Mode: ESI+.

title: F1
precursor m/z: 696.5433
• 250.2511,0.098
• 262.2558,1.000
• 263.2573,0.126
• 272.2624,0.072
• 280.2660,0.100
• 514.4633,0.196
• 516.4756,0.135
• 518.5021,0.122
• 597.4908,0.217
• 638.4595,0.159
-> A weak lead: HexCer 34:3;O2, C40H73NO8, [M+H]+. Retention time: 598 s.
Peak formulas, by exact mass: 638.4595 = C36H64NO8+ | 597.4908 = C39H65O4+ | 518.5021 = C34H64NO2+ | 516.4756 = C34H62NO2+ | 514.4633 = C34H60NO2+ | 280.2660 = C18H34NO+ | 272.2624 = C16H34NO2+ | 262.2558 = C18H32N+

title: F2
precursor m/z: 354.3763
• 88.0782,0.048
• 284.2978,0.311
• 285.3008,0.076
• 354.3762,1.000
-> Likely formula C23H47NO ([M+H]+, ion C23H48NO+). Retention time: 604 s.
Peak formulas, by exact mass: 354.3762 = C23H48NO+ (precursor) | 284.2978 = C18H38NO+
Ranked candidates for C23H47NO [M+H]+: 0.30 amylamine-C18:0, CCCCCCCCCCCCCCCCCC(=O)NCCCCC | 0.14 N-(3-methylbutyl)octadecanamide, CCCCCCCCCCCCCCCCCC(=O)NCCC(C)C | 0.05 CCCCCNC(=O)CCCCCCCCCCCCCCC(C)C (in silico) | 0.04 CCCCCCCCCCCCCCCCCC(=O)NCC(C)CC (in silico) | 0.47 something else

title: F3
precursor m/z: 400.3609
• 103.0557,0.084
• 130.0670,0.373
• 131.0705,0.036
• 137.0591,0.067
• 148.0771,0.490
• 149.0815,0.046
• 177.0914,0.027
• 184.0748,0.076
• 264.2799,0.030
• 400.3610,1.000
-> Candidate ion formulas, none certain: C27H46NO+ (66% of fragment height). Top candidate: [M+H]+ of C27H45NO. Under C27H46NO+: assigned ions: 148.0771 C9H10NO+, 130.0670 C9H8N+, 103.0557 C8H7+. Retention time: 609 s.

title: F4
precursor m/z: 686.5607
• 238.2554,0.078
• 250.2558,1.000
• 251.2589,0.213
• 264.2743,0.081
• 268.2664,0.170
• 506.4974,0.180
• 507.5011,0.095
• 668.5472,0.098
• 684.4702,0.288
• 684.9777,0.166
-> A weak lead: HexCer 33:1;O2, C39H75NO8, [M+H]+. Retention time: 609 s.
Peak formulas, by exact mass: 668.5472 = C39H74NO7+ | 507.5011 = C37H63+ | 506.4974 = C33H64NO2+ | 268.2664 = C17H34NO+ | 250.2558 = C17H32N+ | 238.2554 = C16H32N+

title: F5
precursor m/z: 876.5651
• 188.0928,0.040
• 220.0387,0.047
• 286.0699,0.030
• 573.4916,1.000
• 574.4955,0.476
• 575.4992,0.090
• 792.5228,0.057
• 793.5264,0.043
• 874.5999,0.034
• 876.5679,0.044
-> Best ion formula, uncertain: C45H83NO13P+. This ion alone may not settle the call. Retention time: 610 s.
Peak formulas, by exact mass: 876.5679 = C45H83NO13P+ (precursor) | 793.5264 = C41H78O12P+ | 573.4916 = C37H65O4+ | 188.0928 = C8H14NO4+

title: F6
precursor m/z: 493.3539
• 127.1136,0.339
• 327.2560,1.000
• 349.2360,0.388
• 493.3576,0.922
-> Best ion formula, uncertain: C27H50NaO6+. Retention time: 617 s.
Peak formulas, by exact mass: 493.3576 = C27H50NaO6+ (precursor) | 349.2360 = C19H34NaO4+ | 127.1136 = C8H15O+

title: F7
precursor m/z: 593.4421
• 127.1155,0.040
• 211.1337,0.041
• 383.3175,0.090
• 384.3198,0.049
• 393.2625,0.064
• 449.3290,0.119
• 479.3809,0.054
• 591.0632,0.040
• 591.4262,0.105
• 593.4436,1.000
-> Best ion formula, uncertain: C33H62NaO7+. Retention time: 619 s.
Peak formulas, by exact mass: 593.4436 = C33H62NaO7+ (precursor) | 479.3809 = C29H51O5+ | 449.3290 = C25H46NaO5+ | 393.2625 = C21H38NaO5+

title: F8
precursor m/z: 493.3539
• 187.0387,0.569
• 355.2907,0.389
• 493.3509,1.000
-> Best ion formula, uncertain: C27H50NaO6+. Retention time: 619 s.

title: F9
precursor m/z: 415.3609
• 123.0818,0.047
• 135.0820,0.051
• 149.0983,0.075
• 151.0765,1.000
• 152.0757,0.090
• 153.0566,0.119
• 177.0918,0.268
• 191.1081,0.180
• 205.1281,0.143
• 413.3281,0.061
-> Best ion formula, uncertain: C28H47O2+. Class: Prenol lipids. Retention time: 620 s.
Peak formulas, by exact mass: 191.1081 = C12H15O2+ | 177.0918 = C11H13O2+ | 151.0765 = C9H11O2+ | 149.0983 = C10H13O+ | 135.0820 = C9H11O+ | 123.0818 = C8H11O+
Ranked candidates for C28H46O2 [M+H]+: 0.28 CC(C)=CCCC(C)CCCC(C)CCCC1(C)CCc2cc(O)c(C)c(C)c2O1 | 0.13 CC(C)=CCCC(C)CCCC(C)CCCC1(C)CCc2c(C)c(O)cc(C)c2O1 | 0.59 something else

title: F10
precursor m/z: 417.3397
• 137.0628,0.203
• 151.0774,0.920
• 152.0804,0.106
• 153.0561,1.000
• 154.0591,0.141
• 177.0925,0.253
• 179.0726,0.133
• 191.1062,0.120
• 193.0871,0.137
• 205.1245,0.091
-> Candidate ion formulas, none certain: C27H45O3+ (69% of fragment height). Under C27H45O3+: assigned ions: 205.1245 C13H17O2+, 193.0871 C11H13O3+, 191.1062 C12H15O2+, 179.0726 C10H11O3+, 177.0925 C11H13O2+, 153.0561 C8H9O3+, 151.0774 C9H11O2+. Retention time: 625 s.

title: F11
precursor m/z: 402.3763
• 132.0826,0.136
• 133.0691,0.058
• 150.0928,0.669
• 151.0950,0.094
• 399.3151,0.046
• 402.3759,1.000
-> Likely formula C27H47NO ([M+H]+, ion C27H48NO+). A better scan would help confirm this. Retention time: 629 s.
Peak formulas, by exact mass: 402.3759 = C27H48NO+ (precursor) | 150.0928 = C9H12NO+ | 132.0826 = C9H10N+
Ranked candidates for C27H47NO [M+H]+: 0.17 CCCCCCCCCCCCCCCCCC(=O)N(C)CCc1ccccc1 (in silico) | 0.83 something else

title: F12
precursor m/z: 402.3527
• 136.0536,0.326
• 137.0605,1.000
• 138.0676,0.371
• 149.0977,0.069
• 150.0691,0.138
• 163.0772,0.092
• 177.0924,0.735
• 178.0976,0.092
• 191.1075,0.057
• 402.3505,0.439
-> Candidate ion formulas, none certain: C23H49NO2P+ (87% of fragment height). Retention time: 635 s.

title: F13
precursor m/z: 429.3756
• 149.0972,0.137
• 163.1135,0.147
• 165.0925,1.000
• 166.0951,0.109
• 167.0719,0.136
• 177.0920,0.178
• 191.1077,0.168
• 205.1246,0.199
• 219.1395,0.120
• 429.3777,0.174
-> Best ion formula, uncertain: C29H49O2+. Retention time: 637 s.
Peak formulas, by exact mass: 429.3777 = C29H49O2+ (precursor) | 219.1395 = C14H19O2+ | 205.1246 = C13H17O2+ | 191.1077 = C12H15O2+ | 177.0920 = C11H13O2+ | 165.0925 = C10H13O2+ | 163.1135 = C11H15O+ | 149.0972 = C10H13O+
Ranked candidates: 0.30 Cc1c(C)c2c(c(C)c1O)C=CC(C)(CCCC(C)CCCC(C)CCCC(C)C)O2 as [M+H]+ | 0.07 Tocopherylquinone, CC1=C(C)C(=O)C(CCC(C)(O)CCCC(C)CCCC(C)CCCC(C)C)=C(C)C1=O as [M+H-H2O]+ | 0.63 something else

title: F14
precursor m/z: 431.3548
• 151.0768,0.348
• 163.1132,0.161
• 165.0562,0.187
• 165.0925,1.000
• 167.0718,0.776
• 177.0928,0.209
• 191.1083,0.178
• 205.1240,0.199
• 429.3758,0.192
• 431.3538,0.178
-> Best ion formula, uncertain: C28H47O3+. A better scan would help confirm this. Retention time: 639 s.
Peak formulas, by exact mass: 431.3538 = C28H47O3+ (precursor) | 205.1240 = C13H17O2+ | 191.1083 = C12H15O2+ | 177.0928 = C11H13O2+ | 167.0718 = C9H11O3+ | 165.0925 = C10H13O2+ | 165.0562 = C9H9O3+ | 163.1132 = C11H15O+ | 151.0768 = C9H11O2+
Ranked candidates for C28H46O3 [M+H]+: 0.07 CC1=C(C)C2=C(CCC(C)(CCCC(C)CCCC(C)CCCC(C)C)O2)C(=O)C1=O | 0.04 CC(=CCC1=C(O)C(C)=C(C)C(=O)C1=O)CCCC(C)CCCC(C)CCCC(C)C | 0.03 Cc1c(O)cc2c(c1C)OC(C)(CCCC(C)CCCC(C)CCCC(C)C)CC2=O | 0.86 something else

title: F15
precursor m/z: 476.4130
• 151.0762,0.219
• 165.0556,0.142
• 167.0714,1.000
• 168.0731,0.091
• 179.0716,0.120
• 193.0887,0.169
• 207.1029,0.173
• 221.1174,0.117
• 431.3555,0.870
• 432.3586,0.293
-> Mass differences fit C2H7N to 431.3555. Candidate ion formulas, none certain: C30H54NO3+ (93% of fragment height). Top candidate: [M+H]+ of C30H53NO3. Under C30H54NO3+: fragments: 431.3555 C28H47O3+, 221.1174 C13H17O3+, 207.1029 C12H15O3+, 193.0887 C11H13O3+, 179.0716 C10H11O3+, 167.0714 C9H11O3+, 165.0556 C9H9O3+, 151.0762 C9H11O2+. Retention time: 639 s.

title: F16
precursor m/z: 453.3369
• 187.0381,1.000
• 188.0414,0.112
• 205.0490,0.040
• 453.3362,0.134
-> Best ion formula, uncertain: C28H46NaO3+. Retention time: 640 s.
Ranked candidates for C28H46O3 [M+Na]+: 0.11 Cc1c(O)cc2c(c1C=O)OC(C)(CCCC(C)CCCC(C)CCCC(C)C)CC2 | 0.10 Cc1cc(O)c(C=O)c2c1OC(C)(CCCC(C)CCCC(C)CCCC(C)C)CC2 | 0.06 CC(=O)c1c(O)ccc2c1OC(C)(CCCC(C)CCCC(C)CCCC(C)C)CC2 | 0.04 CC(=O)c1cc2c(cc1O)OC(C)(CCCC(C)CCCC(C)CCCC(C)C)CC2 | 0.69 something else

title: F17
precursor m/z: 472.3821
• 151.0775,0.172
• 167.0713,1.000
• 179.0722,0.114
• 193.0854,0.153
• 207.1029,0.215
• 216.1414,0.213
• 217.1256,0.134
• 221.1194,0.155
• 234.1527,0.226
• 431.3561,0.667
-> Best ion formula, uncertain: C30H50NO3+. A better scan would help confirm this. Retention time: 641 s.
Peak formulas, by exact mass: 431.3561 = C28H47O3+ | 234.1527 = C14H20NO2+ | 221.1194 = C13H17O3+ | 217.1256 = C14H17O2+ | 216.1414 = C14H18NO+ | 207.1029 = C12H15O3+ | 193.0854 = C11H13O3+ | 179.0722 = C10H11O3+ | 167.0713 = C9H11O3+ | 151.0775 = C9H11O2+

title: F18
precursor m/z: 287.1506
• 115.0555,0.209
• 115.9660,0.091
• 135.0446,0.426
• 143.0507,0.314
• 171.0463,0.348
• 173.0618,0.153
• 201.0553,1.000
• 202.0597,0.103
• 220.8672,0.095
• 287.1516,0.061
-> Best ion formula, uncertain: C17H20NO3+. The selected precursor is its M+1 isotope peak. Retention time: 645 s.

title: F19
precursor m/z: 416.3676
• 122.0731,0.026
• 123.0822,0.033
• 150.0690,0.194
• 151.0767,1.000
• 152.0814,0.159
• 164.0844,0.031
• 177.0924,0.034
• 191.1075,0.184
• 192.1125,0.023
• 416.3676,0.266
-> Candidate ion formulas, none certain: C26H46N3O+ (85% of fragment height). Retention time: 650 s.

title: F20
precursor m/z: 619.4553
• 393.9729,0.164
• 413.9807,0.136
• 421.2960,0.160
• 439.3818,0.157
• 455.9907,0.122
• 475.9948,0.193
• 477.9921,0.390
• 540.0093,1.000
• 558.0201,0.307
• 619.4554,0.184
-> Best ion formula, uncertain: C35H64NaO7+. A better scan would help confirm this. Some main peaks are unassigned, so the spectrum may be mixed. Retention time: 653 s.

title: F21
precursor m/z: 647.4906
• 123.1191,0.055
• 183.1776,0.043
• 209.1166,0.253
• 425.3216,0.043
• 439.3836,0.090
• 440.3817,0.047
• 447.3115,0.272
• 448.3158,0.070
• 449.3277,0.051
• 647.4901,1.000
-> Best ion formula, uncertain: C37H68NaO7+. Retention time: 679 s.
Peak formulas, by exact mass: 647.4901 = C37H68NaO7+ (precursor) | 447.3115 = C25H44NaO5+ | 439.3836 = C27H51O4+ | 425.3216 = C23H46NaO5+ | 183.1776 = C12H23O+ | 123.1191 = C9H15+

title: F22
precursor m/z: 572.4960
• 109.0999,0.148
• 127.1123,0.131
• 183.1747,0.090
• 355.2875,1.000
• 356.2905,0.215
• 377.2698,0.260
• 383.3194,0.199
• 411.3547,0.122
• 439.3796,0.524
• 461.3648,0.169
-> Likely formula C33H62O6 ([M+NH4]+, ion C33H66NO6+). Class: Glycerolipids. A better scan would help confirm this. Retention time: 701 s.
Peak formulas, by exact mass: 439.3796 = C27H51O4+ | 383.3194 = C23H43O4+ | 355.2875 = C21H39O4+ | 183.1747 = C12H23O+ | 127.1123 = C8H15O+

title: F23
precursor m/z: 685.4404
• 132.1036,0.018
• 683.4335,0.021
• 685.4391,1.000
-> Composition C42H63NaO4P+; not identified further. This ion alone may not settle the call. Retention time: 702 s.

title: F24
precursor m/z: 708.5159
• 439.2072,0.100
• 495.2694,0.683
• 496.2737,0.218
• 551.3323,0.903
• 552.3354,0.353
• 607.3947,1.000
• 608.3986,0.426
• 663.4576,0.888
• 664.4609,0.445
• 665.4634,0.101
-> Mass differences fit C2H7N to 663.4576. Candidate ion formulas, none certain: C37H75NO9P+ (100% of fragment height). Retention time: 706 s.

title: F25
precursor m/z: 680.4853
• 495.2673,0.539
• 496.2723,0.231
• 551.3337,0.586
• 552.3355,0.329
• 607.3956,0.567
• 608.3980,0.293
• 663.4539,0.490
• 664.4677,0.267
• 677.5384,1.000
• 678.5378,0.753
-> Best ion formula, uncertain: C42H67NO4P+. Retention time: 709 s.
Peak formulas, by exact mass: 663.4539 = C42H64O4P+ | 607.3956 = C38H56O4P+ | 551.3337 = C34H48O4P+ | 495.2673 = C30H40O4P+

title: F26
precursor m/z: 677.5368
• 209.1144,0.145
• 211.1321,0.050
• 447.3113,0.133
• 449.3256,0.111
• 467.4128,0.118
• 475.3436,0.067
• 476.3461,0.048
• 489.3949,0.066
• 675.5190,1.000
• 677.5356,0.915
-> Best ion formula, uncertain: C39H74NaO7+. A better scan would help confirm this. Retention time: 710 s.

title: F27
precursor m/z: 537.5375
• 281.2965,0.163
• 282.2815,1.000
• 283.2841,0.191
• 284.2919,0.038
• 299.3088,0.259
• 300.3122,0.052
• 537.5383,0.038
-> Tentatively N-[2-(hexadecanoylamino)ethyl]hexadecanamide, CCCCCCCCCCCCCCCC(=O)NCCNC(=O)CCCCCCCCCCCCCCC or a related isomer (C34H68N2O2, [M+H]+). Class: Fatty Acyls. Retention time: 716 s.
Peak formulas, by exact mass: 537.5383 = C34H69N2O2+ (precursor) | 299.3088 = C18H39N2O+ | 282.2815 = C18H36NO+ | 281.2965 = C18H37N2+
Ranked candidates for C34H68N2O2 [M+H]+: 0.68 N-[2-(hexadecanoylamino)ethyl]hexadecanamide, CCCCCCCCCCCCCCCC(=O)NCCNC(=O)CCCCCCCCCCCCCCC | 0.32 something else

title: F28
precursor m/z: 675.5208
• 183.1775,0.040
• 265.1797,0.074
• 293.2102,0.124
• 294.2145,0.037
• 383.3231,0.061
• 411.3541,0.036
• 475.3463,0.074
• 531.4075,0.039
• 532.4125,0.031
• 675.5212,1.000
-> Best ion formula, uncertain: C39H72NaO7+. Retention time: 717 s.
Peak formulas, by exact mass: 675.5212 = C39H72NaO7+ (precursor) | 531.4075 = C31H56NaO5+ | 475.3463 = C27H48NaO5+ | 411.3541 = C25H47O4+ | 183.1775 = C12H23O+

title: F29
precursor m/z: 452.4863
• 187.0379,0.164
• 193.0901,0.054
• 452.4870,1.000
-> Composition C30H62NO+; not identified further. A better scan would help confirm this. Retention time: 722 s.

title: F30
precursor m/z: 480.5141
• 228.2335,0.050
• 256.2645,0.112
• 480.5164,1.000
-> Best ion formula, uncertain: C32H66NO+. Retention time: 778 s.
Peak formulas, by exact mass: 480.5164 = C32H66NO+ (precursor) | 256.2645 = C16H34NO+ | 228.2335 = C14H30NO+
Ranked candidates for C32H65NO [M+H]+: 0.21 N-octadecyltetradecanamide, CCCCCCCCCCCCCCCCCCNC(=O)CCCCCCCCCCCCC | 0.09 N-hexadecylhexadecanamide, CCCCCCCCCCCCCCCCNC(=O)CCCCCCCCCCCCCCC | 0.70 something else

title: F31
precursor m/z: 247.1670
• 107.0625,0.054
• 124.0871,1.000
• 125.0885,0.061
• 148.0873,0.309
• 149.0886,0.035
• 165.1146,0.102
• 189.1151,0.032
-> Best ion formula, uncertain: C12H19N6+. Retention time: 788 s.
Peak formulas, by exact mass: 165.1146 = C8H13N4+ | 148.0873 = C8H10N3+ | 124.0871 = C6H10N3+ | 107.0625 = C6H7N2+

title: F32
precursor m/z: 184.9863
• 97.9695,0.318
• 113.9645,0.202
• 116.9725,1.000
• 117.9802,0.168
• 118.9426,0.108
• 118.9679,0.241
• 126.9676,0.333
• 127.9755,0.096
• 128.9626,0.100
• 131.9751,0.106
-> Reads as inorganic or metal-containing ion. Retention time: 795 s.

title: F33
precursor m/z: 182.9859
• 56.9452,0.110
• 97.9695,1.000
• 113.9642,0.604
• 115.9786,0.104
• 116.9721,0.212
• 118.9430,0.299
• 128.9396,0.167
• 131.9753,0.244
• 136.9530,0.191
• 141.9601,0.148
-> Reads as inorganic or metal-containing ion. Retention time: 800 s.

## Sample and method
Source given for the study: food metagenome
Mass spectrometer: maXis
Material: Infant_formula_NFS
Setting: solid material, frozen
Method: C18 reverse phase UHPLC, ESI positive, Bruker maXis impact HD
Extract: ethanol-water (19:1)
Study: GFOP - Food - Beverage - Data set 1
Tags: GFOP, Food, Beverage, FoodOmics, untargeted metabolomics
